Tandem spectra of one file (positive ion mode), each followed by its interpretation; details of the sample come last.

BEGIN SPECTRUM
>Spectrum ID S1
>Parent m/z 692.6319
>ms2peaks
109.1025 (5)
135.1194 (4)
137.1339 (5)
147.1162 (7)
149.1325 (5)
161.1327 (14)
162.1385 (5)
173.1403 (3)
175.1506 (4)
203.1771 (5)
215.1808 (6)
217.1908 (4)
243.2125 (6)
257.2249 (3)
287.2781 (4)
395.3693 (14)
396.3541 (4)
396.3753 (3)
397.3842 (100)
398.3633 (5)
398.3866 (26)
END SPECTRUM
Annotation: Tentatively CCCCCC=CCC=CCC=CCCCCC(=O)OC1CCC2(C)C(=CCC3C2CCC2(C)C(C(C)CCC(CC)C(C)C)CCC32)C1 or a related isomer (C47H78O2, [M+NH4]+). tR 8.9 min. CE 20.
Ranked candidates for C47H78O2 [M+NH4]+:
- CCCCCC=CCC=CCC=CCCCCC(=O)OC1CCC2(C)C(=CCC3C2CCC2(C)C(C(C)CCC(CC)C(C)C)CCC32)C1: 64%
- CCC=CCC=CCC=CCCCCCCCCC(=O)OC1CCC2(C)C(=CCC3C2CCC2(C)C(C(C)CCC(C)C(C)C)CCC32)C1: 3%
- something else: 33%
Peaks:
- 109.1025: C8H13+
- 137.1339: C10H17+
- 147.1162: C11H15+
- 149.1325: C11H17+
- 161.1327: C12H17+
- 215.1808: C16H23+
- 243.2125: C18H27+
- 395.3693: C29H47+
- 397.3842: C29H49+

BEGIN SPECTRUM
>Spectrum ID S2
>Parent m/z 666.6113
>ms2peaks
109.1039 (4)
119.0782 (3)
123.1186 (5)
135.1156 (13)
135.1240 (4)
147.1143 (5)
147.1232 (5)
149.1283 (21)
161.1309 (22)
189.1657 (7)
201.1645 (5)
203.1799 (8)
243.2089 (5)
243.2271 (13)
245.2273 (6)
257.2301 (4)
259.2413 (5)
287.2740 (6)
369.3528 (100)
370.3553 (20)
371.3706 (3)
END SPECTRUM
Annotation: Tentatively the lipid CE 18:2 (C45H76O2, [M+NH4]+). This scan alone may not settle the call. tR 8.9 min. CE 20.
Peaks:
- 135.1156: C10H15+
- 201.1645: C15H21+
- 203.1799: C15H23+
- 243.2089: C18H27+
- 245.2273: C18H29+
- 259.2413: C19H31+
- 287.2740: C21H35+
- 369.3528: C27H45+

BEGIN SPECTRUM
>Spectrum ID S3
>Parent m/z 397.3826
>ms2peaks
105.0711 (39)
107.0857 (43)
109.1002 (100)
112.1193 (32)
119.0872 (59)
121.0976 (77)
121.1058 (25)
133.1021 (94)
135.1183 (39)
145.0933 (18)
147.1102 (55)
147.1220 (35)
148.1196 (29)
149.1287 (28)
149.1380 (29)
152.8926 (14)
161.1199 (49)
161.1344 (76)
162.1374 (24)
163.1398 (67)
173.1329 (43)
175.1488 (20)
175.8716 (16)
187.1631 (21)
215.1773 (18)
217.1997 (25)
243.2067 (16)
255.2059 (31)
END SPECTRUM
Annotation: The ion is C29H49+. May be an in-source fragment. Some main peaks are unassigned, so the spectrum may be mixed. tR 9.0 min. CE 20.

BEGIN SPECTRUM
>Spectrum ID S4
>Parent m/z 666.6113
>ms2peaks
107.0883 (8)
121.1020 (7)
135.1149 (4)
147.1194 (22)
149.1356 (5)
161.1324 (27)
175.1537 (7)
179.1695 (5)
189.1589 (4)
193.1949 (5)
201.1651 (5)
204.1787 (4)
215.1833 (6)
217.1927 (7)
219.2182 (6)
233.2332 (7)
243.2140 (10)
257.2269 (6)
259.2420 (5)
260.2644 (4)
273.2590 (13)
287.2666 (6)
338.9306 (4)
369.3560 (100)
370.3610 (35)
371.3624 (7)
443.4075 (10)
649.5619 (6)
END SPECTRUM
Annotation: Best ion formula, uncertain: C45H80NO2+. This scan alone may not settle the call. Some main peaks are unassigned, so the spectrum may be mixed. tR 8.9 min. CE 20.

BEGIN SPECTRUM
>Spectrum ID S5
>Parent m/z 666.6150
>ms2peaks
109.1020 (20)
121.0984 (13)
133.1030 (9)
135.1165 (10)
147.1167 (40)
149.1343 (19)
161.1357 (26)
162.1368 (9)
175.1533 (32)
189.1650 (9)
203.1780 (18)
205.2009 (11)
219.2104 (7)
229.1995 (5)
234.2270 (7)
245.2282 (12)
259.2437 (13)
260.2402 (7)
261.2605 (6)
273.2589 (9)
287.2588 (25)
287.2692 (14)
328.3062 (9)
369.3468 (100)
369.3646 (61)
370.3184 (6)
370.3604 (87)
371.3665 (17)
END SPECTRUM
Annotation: The ion is C45H80NO2+. Some main peaks are unassigned, so the spectrum may be mixed. tR 9.0 min. CE 20.

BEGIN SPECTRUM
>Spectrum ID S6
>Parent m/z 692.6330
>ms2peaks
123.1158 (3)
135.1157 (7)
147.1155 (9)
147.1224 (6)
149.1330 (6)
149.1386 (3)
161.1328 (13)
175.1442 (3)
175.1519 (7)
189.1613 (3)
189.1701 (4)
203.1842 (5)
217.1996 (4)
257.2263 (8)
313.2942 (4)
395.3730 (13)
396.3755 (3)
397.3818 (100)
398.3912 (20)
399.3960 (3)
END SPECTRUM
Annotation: Tentatively CCCCCC=CCC=CCC=CCCCCC(=O)OC1CCC2(C)C(=CCC3C2CCC2(C)C(C(C)CCC(CC)C(C)C)CCC32)C1 or a related isomer (C47H78O2, [M+NH4]+). tR 8.9 min. CE 20.
Ranked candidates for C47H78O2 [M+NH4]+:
- CCCCCC=CCC=CCC=CCCCCC(=O)OC1CCC2(C)C(=CCC3C2CCC2(C)C(C(C)CCC(CC)C(C)C)CCC32)C1: 65%
- CCC=CCC=CCC=CCCCCCCCCC(=O)OC1CCC2(C)C(=CCC3C2CCC2(C)C(C(C)CCC(C)C(C)C)CCC32)C1: 3%
- something else: 32%
Peaks:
- 135.1157: C10H15+
- 147.1155: C11H15+
- 149.1330: C11H17+
- 161.1328: C12H17+
- 257.2263: C19H29+
- 397.3818: C29H49+

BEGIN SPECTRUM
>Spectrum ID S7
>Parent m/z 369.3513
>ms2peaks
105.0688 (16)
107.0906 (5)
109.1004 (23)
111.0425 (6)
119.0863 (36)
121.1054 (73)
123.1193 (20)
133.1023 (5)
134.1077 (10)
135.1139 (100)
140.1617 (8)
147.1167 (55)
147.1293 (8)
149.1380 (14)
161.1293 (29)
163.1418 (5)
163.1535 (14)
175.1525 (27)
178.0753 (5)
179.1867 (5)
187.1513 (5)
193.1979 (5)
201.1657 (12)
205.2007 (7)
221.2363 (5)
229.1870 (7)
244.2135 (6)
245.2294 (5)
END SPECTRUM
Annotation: The ion is C27H45+. May be an in-source fragment. Some main peaks are unassigned, so the spectrum may be mixed. tR 8.9 min. CE 20.

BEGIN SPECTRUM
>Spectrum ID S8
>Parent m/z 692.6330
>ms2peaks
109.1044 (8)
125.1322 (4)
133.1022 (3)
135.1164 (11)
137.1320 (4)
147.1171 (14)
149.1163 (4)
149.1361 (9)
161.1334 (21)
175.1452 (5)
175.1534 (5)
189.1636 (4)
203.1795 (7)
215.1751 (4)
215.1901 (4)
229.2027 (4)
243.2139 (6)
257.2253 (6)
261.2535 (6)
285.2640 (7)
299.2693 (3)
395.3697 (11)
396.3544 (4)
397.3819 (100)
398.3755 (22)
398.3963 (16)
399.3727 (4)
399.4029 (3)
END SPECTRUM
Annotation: The ion is C47H82NO2+. This scan alone may not settle the call. tR 8.9 min. CE 20.
Peaks:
- 125.1322: C9H17+
- 135.1164: C10H15+
- 147.1171: C11H15+
- 161.1334: C12H17+
- 189.1636: C14H21+
- 203.1795: C15H23+
- 257.2253: C19H29+
- 395.3697: C29H47+
- 397.3819: C29H49+
- 398.3755: C28H48N+
- 398.3963: C25H52NO2+

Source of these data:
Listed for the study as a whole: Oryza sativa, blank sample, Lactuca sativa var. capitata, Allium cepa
Acquired on: Waters Xevo G2 Q-Tof
Run details: tissue: leaf, stem; organism: Allium fistulosum
Dataset: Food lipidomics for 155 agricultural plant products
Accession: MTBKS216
